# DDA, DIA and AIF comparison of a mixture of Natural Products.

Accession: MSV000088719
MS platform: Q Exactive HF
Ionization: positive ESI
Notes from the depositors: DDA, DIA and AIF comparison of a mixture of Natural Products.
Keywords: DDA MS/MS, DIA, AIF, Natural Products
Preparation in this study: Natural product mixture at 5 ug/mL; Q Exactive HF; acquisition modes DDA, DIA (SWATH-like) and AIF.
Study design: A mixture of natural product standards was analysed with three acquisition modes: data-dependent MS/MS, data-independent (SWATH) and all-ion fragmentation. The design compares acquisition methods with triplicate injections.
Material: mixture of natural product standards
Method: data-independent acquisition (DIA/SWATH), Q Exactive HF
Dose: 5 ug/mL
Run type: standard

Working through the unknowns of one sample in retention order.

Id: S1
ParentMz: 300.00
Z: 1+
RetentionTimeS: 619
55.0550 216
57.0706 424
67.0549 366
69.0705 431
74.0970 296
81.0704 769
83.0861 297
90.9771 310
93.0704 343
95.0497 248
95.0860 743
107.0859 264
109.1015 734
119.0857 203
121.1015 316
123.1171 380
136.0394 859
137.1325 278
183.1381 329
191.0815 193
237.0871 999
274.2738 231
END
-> Small ions: 95.0860 C7H11+, 95.0497 C6H7O+, 93.0704 C7H9+, 83.0861 C6H11+, 81.0704 C6H9+, 74.0970 C4H12N+, 69.0705 C5H9+, 67.0549 C5H7+.

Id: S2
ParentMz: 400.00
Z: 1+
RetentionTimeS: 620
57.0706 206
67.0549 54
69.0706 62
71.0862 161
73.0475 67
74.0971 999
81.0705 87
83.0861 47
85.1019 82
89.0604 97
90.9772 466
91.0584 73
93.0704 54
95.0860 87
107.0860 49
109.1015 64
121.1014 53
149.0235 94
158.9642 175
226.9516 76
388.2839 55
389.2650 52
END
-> Small ions: 121.1014 C9H13+, 109.1015 C8H13+, 95.0860 C7H11+, 93.0704 C7H9+, 89.0604 C4H9O2+, 85.1019 C6H13+, 81.0705 C6H9+, 74.0971 C4H12N+, 71.0862 C5H11+, 67.0549 C5H7+.

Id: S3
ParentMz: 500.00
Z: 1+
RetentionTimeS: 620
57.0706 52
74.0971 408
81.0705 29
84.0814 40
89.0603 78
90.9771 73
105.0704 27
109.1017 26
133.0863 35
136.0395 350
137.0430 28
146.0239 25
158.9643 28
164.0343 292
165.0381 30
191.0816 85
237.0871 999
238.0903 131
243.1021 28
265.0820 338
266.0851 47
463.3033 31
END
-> Small ions: 89.0603 C4H9O2+, 74.0971 C4H12N+.

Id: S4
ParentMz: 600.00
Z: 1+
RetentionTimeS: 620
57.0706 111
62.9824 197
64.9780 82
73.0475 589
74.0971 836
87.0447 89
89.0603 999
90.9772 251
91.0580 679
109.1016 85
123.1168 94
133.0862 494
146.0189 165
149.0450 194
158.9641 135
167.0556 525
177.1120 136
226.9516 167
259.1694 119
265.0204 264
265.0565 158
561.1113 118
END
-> Small ions: 149.0450 C5H9O5+, 133.0862 C6H13O3+, 123.1168 C9H15+, 109.1016 C8H13+, 89.0603 C4H9O2+, 87.0447 C4H7O2+, 74.0971 C4H12N+. Often a marker: 133.0862 (polyethylene glycol unit), 89.0603 (polyethylene glycol unit); isomers are possible.

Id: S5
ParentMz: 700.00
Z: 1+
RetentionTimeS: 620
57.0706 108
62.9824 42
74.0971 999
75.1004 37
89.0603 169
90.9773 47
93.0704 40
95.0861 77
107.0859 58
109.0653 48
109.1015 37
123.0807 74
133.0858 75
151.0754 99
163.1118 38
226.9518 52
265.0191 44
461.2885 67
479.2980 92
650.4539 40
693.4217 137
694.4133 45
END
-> Small ions: 133.0858 C6H13O3+, 123.0807 C8H11O+, 107.0859 C8H11+, 95.0861 C7H11+, 89.0603 C4H9O2+, 74.0971 C4H12N+. Often a marker: 89.0603 (polyethylene glycol unit); isomers are possible.

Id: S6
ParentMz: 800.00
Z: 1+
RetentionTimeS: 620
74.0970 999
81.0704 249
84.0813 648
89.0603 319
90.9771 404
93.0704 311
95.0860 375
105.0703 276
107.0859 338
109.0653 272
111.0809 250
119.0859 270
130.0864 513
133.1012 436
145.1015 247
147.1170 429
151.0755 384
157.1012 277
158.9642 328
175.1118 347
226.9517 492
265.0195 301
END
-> Small ions: 157.1012 C12H13+, 147.1170 C11H15+, 145.1015 C11H13+, 133.1012 C10H13+, 130.0864 C6H12NO2+, 119.0859 C9H11+, 111.0809 C7H11O+, 109.0653 C7H9O+, 107.0859 C8H11+, 105.0703 C8H9+, 95.0860 C7H11+, 93.0704 C7H9+, 89.0603 C4H9O2+, 84.0813 C5H10N+, 81.0704 C6H9+, 74.0970 C4H12N+. Often a marker: 89.0603 (polyethylene glycol unit), 84.0813 (lysine or pipecolate immonium); isomers are possible.

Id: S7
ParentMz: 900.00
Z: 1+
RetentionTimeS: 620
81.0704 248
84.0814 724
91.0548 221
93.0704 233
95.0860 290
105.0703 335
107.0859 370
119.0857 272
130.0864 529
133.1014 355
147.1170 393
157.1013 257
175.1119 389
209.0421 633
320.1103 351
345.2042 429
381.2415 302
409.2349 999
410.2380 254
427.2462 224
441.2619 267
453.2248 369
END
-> Small ions: 157.1013 C12H13+, 147.1170 C11H15+, 133.1014 C10H13+, 130.0864 C6H12NO2+, 119.0857 C9H11+, 107.0859 C8H11+, 105.0703 C8H9+, 95.0860 C7H11+, 93.0704 C7H9+, 91.0548 C7H7+, 84.0814 C5H10N+, 81.0704 C6H9+. Often a marker: 91.0548 (benzyl or tropylium), 84.0814 (lysine or pipecolate immonium); isomers are possible.

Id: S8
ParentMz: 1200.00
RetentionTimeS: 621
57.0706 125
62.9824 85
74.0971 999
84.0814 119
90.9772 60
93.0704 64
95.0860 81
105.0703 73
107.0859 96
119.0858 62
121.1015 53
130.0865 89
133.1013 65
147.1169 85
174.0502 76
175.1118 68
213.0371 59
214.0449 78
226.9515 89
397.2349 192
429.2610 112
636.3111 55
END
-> Small ions: 147.1169 C11H15+, 133.1013 C10H13+, 130.0865 C6H12NO2+, 121.1015 C9H13+, 119.0858 C9H11+, 107.0859 C8H11+, 105.0703 C8H9+, 95.0860 C7H11+, 93.0704 C7H9+, 84.0814 C5H10N+, 74.0971 C4H12N+.

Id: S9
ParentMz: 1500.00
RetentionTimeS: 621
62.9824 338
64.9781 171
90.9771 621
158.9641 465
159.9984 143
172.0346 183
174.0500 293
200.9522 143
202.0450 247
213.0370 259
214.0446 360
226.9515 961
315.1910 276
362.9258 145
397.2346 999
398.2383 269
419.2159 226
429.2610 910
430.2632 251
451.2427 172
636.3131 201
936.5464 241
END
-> Unknown.

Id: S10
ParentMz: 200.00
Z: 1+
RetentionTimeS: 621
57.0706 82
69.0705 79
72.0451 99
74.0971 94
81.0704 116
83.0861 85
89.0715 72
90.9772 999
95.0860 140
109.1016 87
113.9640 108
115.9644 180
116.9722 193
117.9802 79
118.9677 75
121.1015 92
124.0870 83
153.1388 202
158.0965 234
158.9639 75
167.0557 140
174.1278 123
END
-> No annotation.

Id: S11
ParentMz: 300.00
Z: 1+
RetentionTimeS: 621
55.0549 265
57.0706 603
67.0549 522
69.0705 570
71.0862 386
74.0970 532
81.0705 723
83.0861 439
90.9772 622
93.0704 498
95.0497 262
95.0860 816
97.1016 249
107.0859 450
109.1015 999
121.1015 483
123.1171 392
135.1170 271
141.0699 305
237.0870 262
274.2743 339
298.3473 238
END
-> Small ions: 97.1016 C7H13+, 95.0860 C7H11+, 95.0497 C6H7O+, 93.0704 C7H9+, 83.0861 C6H11+, 81.0705 C6H9+, 74.0970 C4H12N+, 71.0862 C5H11+, 69.0705 C5H9+, 67.0549 C5H7+.

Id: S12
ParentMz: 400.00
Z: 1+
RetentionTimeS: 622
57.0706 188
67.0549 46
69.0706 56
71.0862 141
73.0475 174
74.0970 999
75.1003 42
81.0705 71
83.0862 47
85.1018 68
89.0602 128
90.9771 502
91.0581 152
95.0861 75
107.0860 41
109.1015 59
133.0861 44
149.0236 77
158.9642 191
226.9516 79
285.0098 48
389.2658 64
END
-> Small ions: 109.1015 C8H13+, 95.0861 C7H11+, 89.0602 C4H9O2+, 85.1018 C6H13+, 81.0705 C6H9+, 74.0970 C4H12N+, 71.0862 C5H11+.

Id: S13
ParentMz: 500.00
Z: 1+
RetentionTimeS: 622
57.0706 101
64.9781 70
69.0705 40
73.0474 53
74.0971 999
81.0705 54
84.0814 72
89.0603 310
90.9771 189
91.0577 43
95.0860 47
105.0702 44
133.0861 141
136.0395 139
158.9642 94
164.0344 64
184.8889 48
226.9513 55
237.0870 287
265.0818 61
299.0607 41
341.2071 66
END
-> Small ions: 133.0861 C6H13O3+, 89.0603 C4H9O2+, 84.0814 C5H10N+, 81.0705 C6H9+, 74.0971 C4H12N+. Often a marker: 89.0603 (polyethylene glycol unit); isomers are possible.

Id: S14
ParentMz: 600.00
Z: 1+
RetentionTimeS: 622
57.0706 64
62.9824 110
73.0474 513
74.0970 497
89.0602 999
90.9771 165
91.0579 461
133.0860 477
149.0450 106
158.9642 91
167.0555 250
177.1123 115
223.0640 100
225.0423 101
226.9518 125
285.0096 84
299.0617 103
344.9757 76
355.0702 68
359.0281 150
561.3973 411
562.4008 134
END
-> Small ions: 149.0450 C5H9O5+, 133.0860 C6H13O3+, 89.0602 C4H9O2+, 74.0970 C4H12N+. Often a marker: 133.0860 (polyethylene glycol unit), 89.0602 (polyethylene glycol unit); isomers are possible.

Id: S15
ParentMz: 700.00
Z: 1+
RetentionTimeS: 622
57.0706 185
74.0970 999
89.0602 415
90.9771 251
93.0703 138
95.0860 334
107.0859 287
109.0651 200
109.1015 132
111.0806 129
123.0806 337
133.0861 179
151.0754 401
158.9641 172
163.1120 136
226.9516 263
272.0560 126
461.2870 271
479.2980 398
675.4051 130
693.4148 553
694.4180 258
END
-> Small ions: 163.1120 C11H15O+, 133.0861 C6H13O3+, 123.0806 C8H11O+, 111.0806 C7H11O+, 109.1015 C8H13+, 109.0651 C7H9O+, 107.0859 C8H11+, 95.0860 C7H11+, 93.0703 C7H9+, 89.0602 C4H9O2+, 74.0970 C4H12N+. Often a marker: 133.0861 (polyethylene glycol unit), 89.0602 (polyethylene glycol unit); isomers are possible.
